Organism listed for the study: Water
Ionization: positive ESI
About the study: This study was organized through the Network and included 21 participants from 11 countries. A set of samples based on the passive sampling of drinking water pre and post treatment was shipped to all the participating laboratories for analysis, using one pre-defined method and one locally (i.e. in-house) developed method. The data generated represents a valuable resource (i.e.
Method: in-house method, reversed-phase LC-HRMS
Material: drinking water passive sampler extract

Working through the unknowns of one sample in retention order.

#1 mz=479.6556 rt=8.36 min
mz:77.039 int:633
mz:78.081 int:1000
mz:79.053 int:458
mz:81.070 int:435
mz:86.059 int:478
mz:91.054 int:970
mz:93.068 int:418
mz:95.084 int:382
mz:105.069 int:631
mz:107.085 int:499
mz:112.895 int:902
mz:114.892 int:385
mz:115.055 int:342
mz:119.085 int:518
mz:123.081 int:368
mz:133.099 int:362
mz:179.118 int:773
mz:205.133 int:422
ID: Low-mass fragments fit 123.081 C8H11O+, 119.085 C9H11+, 107.085 C8H11+, 91.054 C7H7+, 81.070 C6H9+. Often a marker: 91.054 (benzyl or tropylium); isomers are possible. Formula: undetermined. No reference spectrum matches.

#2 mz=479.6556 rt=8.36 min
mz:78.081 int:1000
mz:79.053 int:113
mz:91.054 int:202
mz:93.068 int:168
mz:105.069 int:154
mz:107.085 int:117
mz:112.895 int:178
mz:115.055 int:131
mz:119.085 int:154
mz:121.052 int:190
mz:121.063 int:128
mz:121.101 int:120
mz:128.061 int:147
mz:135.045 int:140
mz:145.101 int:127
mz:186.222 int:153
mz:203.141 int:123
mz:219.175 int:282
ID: Low-mass fragments fit 121.101 C9H13+, 119.085 C9H11+, 107.085 C8H11+, 91.054 C7H7+. Often a marker: 91.054 (benzyl or tropylium); isomers are possible. Formula: undetermined. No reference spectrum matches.

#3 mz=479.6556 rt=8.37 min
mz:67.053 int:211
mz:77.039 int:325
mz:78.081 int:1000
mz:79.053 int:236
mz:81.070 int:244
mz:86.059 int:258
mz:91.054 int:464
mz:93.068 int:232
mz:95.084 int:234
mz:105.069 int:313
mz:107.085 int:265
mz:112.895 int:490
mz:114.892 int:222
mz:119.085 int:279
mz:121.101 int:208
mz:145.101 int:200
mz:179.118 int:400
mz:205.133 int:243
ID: Low-mass fragments fit 121.101 C9H13+, 119.085 C9H11+, 107.085 C8H11+, 91.054 C7H7+, 81.070 C6H9+. Often a marker: 91.054 (benzyl or tropylium); isomers are possible. Formula: undetermined. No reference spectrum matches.

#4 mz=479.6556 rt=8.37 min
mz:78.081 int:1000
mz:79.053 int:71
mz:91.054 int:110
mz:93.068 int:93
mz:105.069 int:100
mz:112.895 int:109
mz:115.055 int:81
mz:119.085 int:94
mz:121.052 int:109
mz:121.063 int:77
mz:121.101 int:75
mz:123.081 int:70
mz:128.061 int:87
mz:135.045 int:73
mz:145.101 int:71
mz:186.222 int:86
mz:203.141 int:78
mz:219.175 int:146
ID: Low-mass fragments fit 123.081 C8H11O+, 121.101 C9H13+, 119.085 C9H11+, 91.054 C7H7+. Formula: undetermined. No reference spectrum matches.

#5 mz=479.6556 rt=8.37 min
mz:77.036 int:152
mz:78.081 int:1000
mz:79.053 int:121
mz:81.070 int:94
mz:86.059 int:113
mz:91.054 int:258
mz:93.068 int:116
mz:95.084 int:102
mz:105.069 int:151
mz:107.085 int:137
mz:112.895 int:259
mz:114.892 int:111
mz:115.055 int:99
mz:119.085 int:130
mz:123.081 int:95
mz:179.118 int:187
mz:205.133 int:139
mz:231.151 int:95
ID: Low-mass fragments fit 123.081 C8H11O+, 119.085 C9H11+, 107.085 C8H11+, 91.054 C7H7+, 81.070 C6H9+. Often a marker: 91.054 (benzyl or tropylium); isomers are possible. Formula: undetermined. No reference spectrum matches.

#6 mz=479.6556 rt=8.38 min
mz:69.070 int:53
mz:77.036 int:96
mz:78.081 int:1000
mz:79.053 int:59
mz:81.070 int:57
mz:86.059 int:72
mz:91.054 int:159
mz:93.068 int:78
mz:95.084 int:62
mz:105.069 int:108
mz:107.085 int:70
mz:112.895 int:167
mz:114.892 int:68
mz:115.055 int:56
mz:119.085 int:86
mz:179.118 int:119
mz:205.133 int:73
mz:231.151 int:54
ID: Low-mass fragments fit 119.085 C9H11+, 107.085 C8H11+, 91.054 C7H7+, 81.070 C6H9+, 69.070 C5H9+. Often a marker: 91.054 (benzyl or tropylium); isomers are possible. Formula: undetermined. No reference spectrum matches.

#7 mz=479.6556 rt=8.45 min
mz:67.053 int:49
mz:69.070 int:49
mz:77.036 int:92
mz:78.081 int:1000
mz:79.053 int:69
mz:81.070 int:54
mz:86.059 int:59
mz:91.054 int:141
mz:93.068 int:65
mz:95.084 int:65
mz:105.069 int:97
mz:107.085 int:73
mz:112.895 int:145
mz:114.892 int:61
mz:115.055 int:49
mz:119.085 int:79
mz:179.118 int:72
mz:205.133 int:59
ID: Low-mass fragments fit 119.085 C9H11+, 107.085 C8H11+, 91.054 C7H7+, 81.070 C6H9+. Formula: undetermined. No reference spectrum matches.

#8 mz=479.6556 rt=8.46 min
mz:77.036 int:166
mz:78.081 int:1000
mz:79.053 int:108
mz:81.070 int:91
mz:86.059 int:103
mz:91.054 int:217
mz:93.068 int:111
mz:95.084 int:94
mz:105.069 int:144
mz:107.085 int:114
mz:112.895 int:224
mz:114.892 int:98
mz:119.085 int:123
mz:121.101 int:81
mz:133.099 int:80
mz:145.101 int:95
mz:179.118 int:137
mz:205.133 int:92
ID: Low-mass fragments fit 121.101 C9H13+, 119.085 C9H11+, 107.085 C8H11+, 91.054 C7H7+, 81.070 C6H9+. Often a marker: 91.054 (benzyl or tropylium); isomers are possible. Formula: undetermined. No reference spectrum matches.

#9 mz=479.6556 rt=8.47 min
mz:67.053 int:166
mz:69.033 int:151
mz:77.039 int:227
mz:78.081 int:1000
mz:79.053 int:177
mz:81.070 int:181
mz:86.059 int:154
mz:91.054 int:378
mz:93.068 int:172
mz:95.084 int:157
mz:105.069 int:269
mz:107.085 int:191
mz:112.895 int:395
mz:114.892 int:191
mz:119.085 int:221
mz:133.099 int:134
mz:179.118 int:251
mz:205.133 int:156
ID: Low-mass fragments fit 119.085 C9H11+, 107.085 C8H11+, 91.054 C7H7+, 81.070 C6H9+. Often a marker: 91.054 (benzyl or tropylium); isomers are possible. Formula: undetermined. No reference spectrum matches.

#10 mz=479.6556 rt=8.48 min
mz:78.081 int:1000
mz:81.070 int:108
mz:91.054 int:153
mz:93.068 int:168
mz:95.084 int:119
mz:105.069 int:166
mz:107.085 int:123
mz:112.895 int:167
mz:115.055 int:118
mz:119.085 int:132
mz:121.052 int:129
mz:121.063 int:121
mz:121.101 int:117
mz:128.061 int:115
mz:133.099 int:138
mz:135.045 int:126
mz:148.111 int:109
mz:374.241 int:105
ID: Low-mass fragments fit 121.101 C9H13+, 119.085 C9H11+, 107.085 C8H11+, 91.054 C7H7+, 81.070 C6H9+. Often a marker: 91.054 (benzyl or tropylium); isomers are possible. Formula: undetermined. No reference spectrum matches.

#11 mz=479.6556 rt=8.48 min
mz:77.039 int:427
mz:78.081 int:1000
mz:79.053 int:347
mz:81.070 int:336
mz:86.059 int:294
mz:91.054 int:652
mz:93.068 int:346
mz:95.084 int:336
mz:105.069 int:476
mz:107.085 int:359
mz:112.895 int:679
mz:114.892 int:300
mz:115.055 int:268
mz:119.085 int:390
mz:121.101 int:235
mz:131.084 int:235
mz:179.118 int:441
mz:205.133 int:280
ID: Low-mass fragments fit 121.101 C9H13+, 119.085 C9H11+, 107.085 C8H11+, 91.054 C7H7+, 81.070 C6H9+. Often a marker: 91.054 (benzyl or tropylium); isomers are possible. Formula: undetermined. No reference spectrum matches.

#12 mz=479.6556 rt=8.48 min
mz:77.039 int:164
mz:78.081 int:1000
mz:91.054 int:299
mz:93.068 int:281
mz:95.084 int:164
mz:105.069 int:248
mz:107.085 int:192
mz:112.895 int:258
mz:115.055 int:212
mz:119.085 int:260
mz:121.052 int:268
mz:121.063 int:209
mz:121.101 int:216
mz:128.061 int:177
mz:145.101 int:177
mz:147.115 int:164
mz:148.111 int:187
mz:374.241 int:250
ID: Low-mass fragments fit 121.101 C9H13+, 119.085 C9H11+, 107.085 C8H11+, 91.054 C7H7+. Often a marker: 91.054 (benzyl or tropylium); isomers are possible. Formula: undetermined. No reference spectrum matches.

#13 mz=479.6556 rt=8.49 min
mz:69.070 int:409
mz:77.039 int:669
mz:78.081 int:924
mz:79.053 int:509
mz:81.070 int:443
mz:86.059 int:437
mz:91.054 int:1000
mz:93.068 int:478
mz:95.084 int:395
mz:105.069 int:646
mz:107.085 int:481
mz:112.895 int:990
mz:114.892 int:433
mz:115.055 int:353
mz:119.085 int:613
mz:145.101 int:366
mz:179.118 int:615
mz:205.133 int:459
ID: Low-mass fragments fit 119.085 C9H11+, 107.085 C8H11+, 91.054 C7H7+, 81.070 C6H9+, 69.070 C5H9+. Often a marker: 91.054 (benzyl or tropylium); isomers are possible. Formula: undetermined. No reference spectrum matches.

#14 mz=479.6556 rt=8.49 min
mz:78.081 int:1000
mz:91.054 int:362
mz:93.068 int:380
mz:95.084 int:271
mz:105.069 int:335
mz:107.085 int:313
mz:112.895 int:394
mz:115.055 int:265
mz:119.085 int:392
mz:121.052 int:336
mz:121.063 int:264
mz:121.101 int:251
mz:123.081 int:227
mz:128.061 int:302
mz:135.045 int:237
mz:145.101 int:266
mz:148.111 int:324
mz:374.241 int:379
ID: Low-mass fragments fit 123.081 C8H11O+, 121.101 C9H13+, 119.085 C9H11+, 107.085 C8H11+, 91.054 C7H7+. Often a marker: 91.054 (benzyl or tropylium); isomers are possible. Formula: undetermined. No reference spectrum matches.

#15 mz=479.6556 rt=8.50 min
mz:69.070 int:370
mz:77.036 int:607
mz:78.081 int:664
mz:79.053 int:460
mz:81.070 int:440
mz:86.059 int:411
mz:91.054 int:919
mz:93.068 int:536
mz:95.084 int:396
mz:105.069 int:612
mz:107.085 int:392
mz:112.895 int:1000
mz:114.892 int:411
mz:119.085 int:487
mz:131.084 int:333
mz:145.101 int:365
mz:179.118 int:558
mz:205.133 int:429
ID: Low-mass fragments fit 119.085 C9H11+, 107.085 C8H11+, 91.054 C7H7+, 81.070 C6H9+, 69.070 C5H9+. Often a marker: 91.054 (benzyl or tropylium); isomers are possible. Formula: undetermined. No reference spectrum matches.

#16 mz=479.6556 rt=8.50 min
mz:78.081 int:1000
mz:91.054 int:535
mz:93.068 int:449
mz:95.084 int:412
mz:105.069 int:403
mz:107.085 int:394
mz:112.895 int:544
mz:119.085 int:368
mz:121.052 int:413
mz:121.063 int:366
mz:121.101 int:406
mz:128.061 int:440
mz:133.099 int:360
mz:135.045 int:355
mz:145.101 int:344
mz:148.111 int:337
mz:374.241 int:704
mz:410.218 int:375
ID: Low-mass fragments fit 121.101 C9H13+, 119.085 C9H11+, 107.085 C8H11+, 91.054 C7H7+. Often a marker: 91.054 (benzyl or tropylium); isomers are possible. Formula: undetermined. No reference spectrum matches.

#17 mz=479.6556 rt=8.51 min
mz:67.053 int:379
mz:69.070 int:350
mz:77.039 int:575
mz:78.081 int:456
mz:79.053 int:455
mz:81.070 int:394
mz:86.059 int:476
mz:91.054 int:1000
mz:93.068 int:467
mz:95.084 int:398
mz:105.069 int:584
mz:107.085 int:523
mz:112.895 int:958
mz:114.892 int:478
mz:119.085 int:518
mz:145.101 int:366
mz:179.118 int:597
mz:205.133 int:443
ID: Low-mass fragments fit 119.085 C9H11+, 107.085 C8H11+, 91.054 C7H7+, 81.070 C6H9+, 69.070 C5H9+. Often a marker: 91.054 (benzyl or tropylium); isomers are possible. Formula: undetermined. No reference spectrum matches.

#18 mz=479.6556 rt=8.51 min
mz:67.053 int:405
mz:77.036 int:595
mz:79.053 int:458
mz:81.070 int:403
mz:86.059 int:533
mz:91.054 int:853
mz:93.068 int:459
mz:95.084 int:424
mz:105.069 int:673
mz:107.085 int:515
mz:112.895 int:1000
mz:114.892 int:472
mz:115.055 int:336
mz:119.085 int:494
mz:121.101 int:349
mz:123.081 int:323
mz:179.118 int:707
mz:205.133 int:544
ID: Low-mass fragments fit 123.081 C8H11O+, 121.101 C9H13+, 119.085 C9H11+, 107.085 C8H11+, 91.054 C7H7+, 81.070 C6H9+. Often a marker: 91.054 (benzyl or tropylium); isomers are possible. Formula: undetermined. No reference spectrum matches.

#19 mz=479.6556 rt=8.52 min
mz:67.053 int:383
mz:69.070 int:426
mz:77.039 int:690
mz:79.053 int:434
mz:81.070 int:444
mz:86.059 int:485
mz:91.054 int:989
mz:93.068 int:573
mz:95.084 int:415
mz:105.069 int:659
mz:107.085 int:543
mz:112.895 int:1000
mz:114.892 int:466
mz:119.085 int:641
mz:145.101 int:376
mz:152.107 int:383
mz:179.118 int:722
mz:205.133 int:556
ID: Low-mass fragments fit 152.107 C9H14NO+, 119.085 C9H11+, 107.085 C8H11+, 91.054 C7H7+, 81.070 C6H9+, 69.070 C5H9+. Often a marker: 91.054 (benzyl or tropylium); isomers are possible. Formula: undetermined. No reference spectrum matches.

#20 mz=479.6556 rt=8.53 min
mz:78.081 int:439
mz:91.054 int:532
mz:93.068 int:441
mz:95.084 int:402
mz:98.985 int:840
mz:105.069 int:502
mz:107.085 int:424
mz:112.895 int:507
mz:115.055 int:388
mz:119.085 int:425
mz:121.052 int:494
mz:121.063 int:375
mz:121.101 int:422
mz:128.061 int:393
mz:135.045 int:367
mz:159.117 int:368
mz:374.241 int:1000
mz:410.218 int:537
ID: Low-mass fragments fit 159.117 C12H15+, 121.101 C9H13+, 119.085 C9H11+, 107.085 C8H11+, 91.054 C7H7+. Often a marker: 91.054 (benzyl or tropylium); isomers are possible. Formula: undetermined. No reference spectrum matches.

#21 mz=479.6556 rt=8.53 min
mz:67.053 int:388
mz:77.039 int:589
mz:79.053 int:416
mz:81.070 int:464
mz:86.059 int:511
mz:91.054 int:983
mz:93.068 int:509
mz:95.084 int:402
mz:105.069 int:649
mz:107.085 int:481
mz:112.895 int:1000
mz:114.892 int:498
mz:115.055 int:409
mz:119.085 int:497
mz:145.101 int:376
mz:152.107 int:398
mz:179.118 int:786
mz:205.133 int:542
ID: Low-mass fragments fit 152.107 C9H14NO+, 119.085 C9H11+, 107.085 C8H11+, 91.054 C7H7+, 81.070 C6H9+. Often a marker: 91.054 (benzyl or tropylium); isomers are possible. Formula: undetermined. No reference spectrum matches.

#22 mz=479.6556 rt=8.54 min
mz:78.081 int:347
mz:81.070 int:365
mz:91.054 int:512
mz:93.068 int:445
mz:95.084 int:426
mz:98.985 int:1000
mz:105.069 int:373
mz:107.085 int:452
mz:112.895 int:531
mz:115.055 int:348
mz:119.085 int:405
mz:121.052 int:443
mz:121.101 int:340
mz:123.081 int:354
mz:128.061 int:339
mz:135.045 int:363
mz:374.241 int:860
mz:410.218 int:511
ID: Low-mass fragments fit 123.081 C8H11O+, 121.101 C9H13+, 119.085 C9H11+, 107.085 C8H11+, 91.054 C7H7+, 81.070 C6H9+. Often a marker: 91.054 (benzyl or tropylium); isomers are possible. Formula: undetermined. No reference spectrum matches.

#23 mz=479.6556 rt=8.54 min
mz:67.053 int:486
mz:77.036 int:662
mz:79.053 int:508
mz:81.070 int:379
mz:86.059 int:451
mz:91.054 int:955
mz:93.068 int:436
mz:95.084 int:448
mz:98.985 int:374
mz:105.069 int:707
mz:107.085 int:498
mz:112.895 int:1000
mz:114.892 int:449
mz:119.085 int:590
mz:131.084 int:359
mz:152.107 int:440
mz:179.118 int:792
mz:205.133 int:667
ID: Low-mass fragments fit 152.107 C9H14NO+, 119.085 C9H11+, 107.085 C8H11+, 91.054 C7H7+, 81.070 C6H9+. Often a marker: 91.054 (benzyl or tropylium); isomers are possible. Formula: undetermined. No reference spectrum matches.

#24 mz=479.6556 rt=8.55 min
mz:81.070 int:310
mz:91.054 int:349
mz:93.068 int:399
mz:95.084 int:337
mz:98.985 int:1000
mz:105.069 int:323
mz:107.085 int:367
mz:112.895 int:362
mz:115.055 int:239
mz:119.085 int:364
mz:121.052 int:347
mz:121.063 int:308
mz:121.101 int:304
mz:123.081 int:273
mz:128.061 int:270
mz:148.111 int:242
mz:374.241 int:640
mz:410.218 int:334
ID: Low-mass fragments fit 123.081 C8H11O+, 121.101 C9H13+, 119.085 C9H11+, 107.085 C8H11+, 91.054 C7H7+, 81.070 C6H9+. Often a marker: 91.054 (benzyl or tropylium); isomers are possible. Formula: undetermined. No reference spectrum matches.

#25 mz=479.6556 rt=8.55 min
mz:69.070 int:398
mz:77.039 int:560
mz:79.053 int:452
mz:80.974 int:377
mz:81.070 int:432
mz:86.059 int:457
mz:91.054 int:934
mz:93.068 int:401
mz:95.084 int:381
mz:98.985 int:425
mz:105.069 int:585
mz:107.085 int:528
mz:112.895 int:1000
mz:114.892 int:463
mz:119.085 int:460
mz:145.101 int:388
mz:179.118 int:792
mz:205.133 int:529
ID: Low-mass fragments fit 119.085 C9H11+, 107.085 C8H11+, 91.054 C7H7+, 81.070 C6H9+, 69.070 C5H9+. Often a marker: 91.054 (benzyl or tropylium); isomers are possible. Formula: undetermined. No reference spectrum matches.
